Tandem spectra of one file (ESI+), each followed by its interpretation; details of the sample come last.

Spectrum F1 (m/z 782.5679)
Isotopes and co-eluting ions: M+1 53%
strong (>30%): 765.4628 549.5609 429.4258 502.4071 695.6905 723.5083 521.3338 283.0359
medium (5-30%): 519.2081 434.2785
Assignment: Best ion formula, uncertain: C44H81NO8P+. This scan alone may not settle the call. Eluted at 81.5 min. CE 35.

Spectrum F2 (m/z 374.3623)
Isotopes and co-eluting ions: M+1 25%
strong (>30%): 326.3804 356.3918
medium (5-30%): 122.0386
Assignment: Best ion formula, uncertain: C22H48NO3+. This scan alone may not settle the call. Eluted at 79.1 min. CE 35.

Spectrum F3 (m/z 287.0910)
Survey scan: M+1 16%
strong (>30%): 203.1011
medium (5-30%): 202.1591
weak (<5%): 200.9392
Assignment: Best ion formula, uncertain: C16H15O5+. This scan alone may not settle the call. Some main peaks are unassigned, so the spectrum may be mixed. Eluted at 80.8 min. CE 35.

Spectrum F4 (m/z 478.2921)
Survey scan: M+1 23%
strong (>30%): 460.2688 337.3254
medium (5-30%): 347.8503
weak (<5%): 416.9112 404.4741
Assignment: Best ion formula, uncertain: C23H45NO7P+. This scan alone may not settle the call. Some main peaks are unassigned, so the spectrum may be mixed. Eluted at 79.5 min. CE 35.

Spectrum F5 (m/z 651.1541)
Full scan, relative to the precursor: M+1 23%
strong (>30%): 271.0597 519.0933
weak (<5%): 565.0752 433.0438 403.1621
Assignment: Candidate ion formulas, none certain: C23H32N4O16P+ (91% of fragment height). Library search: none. Eluted at 81.6 min. CE 35.

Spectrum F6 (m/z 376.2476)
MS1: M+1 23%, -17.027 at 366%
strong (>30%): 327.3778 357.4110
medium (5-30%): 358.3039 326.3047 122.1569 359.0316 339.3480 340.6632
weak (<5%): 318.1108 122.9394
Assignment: Best ion formula, uncertain: C22H34NO4+. Some main peaks are unassigned, so the spectrum may be mixed. Eluted at 79.1 min. CE 35.

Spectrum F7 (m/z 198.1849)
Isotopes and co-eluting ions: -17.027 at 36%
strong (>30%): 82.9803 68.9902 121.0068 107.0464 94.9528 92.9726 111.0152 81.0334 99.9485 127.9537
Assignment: Formula: undetermined. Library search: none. Eluted at 79.8 min. CE 35.

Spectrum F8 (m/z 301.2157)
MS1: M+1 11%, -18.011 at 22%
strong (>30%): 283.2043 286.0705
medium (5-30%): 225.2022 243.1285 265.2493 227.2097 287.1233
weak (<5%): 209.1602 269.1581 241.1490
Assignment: Best ion formula, uncertain: C20H29O2+. Some main peaks are unassigned, so the spectrum may be mixed. Eluted at 79.4 min. CE 35.

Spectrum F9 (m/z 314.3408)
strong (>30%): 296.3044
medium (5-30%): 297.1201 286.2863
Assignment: Best ion formula, uncertain: C20H44NO+. This scan alone may not settle the call. Some main peaks are unassigned, so the spectrum may be mixed. The spectrum may be mixed. Eluted at 78.9 min. CE 35.

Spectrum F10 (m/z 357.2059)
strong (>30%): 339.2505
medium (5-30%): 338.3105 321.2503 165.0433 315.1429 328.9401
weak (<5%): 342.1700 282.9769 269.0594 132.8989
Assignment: Best ion formula, uncertain: C22H29O4+. Another ion of the same compound would help confirm this. Some main peaks are unassigned, so the spectrum may be mixed. The spectrum may be mixed. Eluted at 79.7 min. CE 35.

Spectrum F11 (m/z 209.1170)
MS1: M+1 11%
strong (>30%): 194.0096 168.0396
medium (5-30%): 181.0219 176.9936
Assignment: Best ion formula, uncertain: C12H17O3+. Some main peaks are unassigned, so the spectrum may be mixed. Eluted at 78.8 min. CE 35.

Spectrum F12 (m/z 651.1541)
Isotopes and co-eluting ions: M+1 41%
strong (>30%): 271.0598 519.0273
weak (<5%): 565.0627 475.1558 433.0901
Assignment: Candidate ion formulas, none certain: C23H32N4O16P+ (87% of fragment height). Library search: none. Eluted at 79.3 min. CE 35.

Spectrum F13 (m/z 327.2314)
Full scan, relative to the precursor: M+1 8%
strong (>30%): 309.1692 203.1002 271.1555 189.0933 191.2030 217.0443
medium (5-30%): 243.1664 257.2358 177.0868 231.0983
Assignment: Best ion formula, uncertain: C22H31O2+. This scan alone may not settle the call. Some main peaks are unassigned, so the spectrum may be mixed. Eluted at 81.0 min. CE 35.

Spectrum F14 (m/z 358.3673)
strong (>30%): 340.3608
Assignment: Best ion formula, uncertain: C22H48NO2+. This scan alone may not settle the call. Eluted at 78.5 min. CE 35.

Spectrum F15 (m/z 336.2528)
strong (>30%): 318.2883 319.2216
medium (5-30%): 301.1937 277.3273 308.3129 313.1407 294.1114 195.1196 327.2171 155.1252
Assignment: Best ion formula, uncertain: C20H34NO3+. Some main peaks are unassigned, so the spectrum may be mixed. Eluted at 79.5 min. CE 35.

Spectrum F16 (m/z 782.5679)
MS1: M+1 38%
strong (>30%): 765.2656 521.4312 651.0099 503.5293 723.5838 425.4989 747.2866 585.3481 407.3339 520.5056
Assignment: Best ion formula, uncertain: C44H81NO8P+. This scan alone may not settle the call. Eluted at 80.9 min. CE 35.

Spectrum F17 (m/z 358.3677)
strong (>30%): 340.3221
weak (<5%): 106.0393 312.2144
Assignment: Best ion formula, uncertain: C22H48NO2+. Some main peaks are unassigned, so the spectrum may be mixed. Eluted at 80.0 min. CE 35.

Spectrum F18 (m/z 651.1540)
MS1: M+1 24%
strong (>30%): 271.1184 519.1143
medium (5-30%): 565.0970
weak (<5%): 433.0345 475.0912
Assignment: Candidate ion formulas, none certain: C23H32N4O16P+ (91% of fragment height). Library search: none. Eluted at 79.9 min. CE 35.

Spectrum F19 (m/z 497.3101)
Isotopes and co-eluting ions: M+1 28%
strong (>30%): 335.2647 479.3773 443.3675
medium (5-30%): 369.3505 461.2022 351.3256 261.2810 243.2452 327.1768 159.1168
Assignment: Best ion formula, uncertain: C27H45O8+. Some main peaks are unassigned, so the spectrum may be mixed. Eluted at 80.9 min. CE 35.

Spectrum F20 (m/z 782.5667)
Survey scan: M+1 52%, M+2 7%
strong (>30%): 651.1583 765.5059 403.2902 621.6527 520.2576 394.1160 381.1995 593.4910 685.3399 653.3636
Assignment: Best ion formula, uncertain: C44H81NO8P+. This scan alone may not settle the call. Some main peaks are unassigned, so the spectrum may be mixed. Eluted at 79.8 min. CE 35.

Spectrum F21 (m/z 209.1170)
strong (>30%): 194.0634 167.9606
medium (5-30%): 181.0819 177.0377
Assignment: Best ion formula, uncertain: C12H17O3+. Some main peaks are unassigned, so the spectrum may be mixed. Eluted at 81.6 min. CE 35.

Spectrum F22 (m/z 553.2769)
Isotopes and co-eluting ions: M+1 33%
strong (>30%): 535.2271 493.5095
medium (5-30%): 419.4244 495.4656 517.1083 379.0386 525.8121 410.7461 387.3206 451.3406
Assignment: Best ion formula, uncertain: C30H42NaO8+. Some main peaks are unassigned, so the spectrum may be mixed. Eluted at 81.0 min. CE 35.

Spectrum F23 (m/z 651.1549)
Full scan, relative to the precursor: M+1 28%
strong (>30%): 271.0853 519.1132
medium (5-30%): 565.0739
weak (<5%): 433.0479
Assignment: The ion is C29H31O17+. This scan alone may not settle the call. Some main peaks are unassigned, so the spectrum may be mixed. Eluted at 80.4 min. CE 35.

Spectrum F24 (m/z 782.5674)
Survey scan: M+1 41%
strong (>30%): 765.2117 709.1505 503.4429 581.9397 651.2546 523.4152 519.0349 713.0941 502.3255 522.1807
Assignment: Best ion formula, uncertain: C44H81NO8P+. This scan alone may not settle the call. Some main peaks are unassigned, so the spectrum may be mixed. Eluted at 79.3 min. CE 35.

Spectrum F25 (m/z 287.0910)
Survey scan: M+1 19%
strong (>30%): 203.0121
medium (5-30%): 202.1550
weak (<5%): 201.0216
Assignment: The ion is C16H15O5+. Class: Coumarins and derivatives. This scan alone may not settle the call. Eluted at 81.4 min. CE 35.
Candidates for C16H14O5 [M+H]+, with the chance of each: 0.29 Oxypeucedanin, CC1(C)OC1COc1c2ccoc2cc2oc(=O)ccc12; 0.04 Pabulenol, C=C(C)C(O)COc1c2ccoc2cc2oc(=O)ccc12; 0.67 not listed

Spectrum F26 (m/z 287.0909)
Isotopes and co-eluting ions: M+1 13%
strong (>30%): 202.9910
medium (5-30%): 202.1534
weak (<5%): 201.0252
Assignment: Best ion formula, uncertain: C16H15O5+. This scan alone may not settle the call. Some main peaks are unassigned, so the spectrum may be mixed. Eluted at 78.6 min. CE 35.

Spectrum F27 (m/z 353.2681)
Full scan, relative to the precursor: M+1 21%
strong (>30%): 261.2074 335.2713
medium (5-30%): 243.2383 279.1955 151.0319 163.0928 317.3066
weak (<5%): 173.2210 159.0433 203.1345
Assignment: Best ion formula, uncertain: C21H37O4+. Eluted at 80.9 min. CE 35.

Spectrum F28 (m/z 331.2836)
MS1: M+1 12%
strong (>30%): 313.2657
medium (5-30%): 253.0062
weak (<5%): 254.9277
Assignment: Best ion formula, uncertain: C19H39O4+. This scan alone may not settle the call. Some main peaks are unassigned, so the spectrum may be mixed. Eluted at 79.3 min. CE 35.

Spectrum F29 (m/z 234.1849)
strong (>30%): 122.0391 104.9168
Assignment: Best ion formula, uncertain: C15H24NO+. Some main peaks are unassigned, so the spectrum may be mixed. Eluted at 80.3 min. CE 35.

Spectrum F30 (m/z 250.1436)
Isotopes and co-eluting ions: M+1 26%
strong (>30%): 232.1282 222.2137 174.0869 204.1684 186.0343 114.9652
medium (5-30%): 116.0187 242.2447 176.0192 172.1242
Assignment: Best ion formula, uncertain: C14H20NO3+. Some main peaks are unassigned, so the spectrum may be mixed. Eluted at 80.1 min. CE 35.

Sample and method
Listed for the study as a whole: Petroselinum crispum, blank sample
MS platform: LTQ-FT (Thermo Fisher Scientific)
Run details: organism: Petroselinum crispum; cultivar: Paramount; treatment: greenhouse grown, 15N labeled
Data set: LC-MS analysis of parsley
Accession: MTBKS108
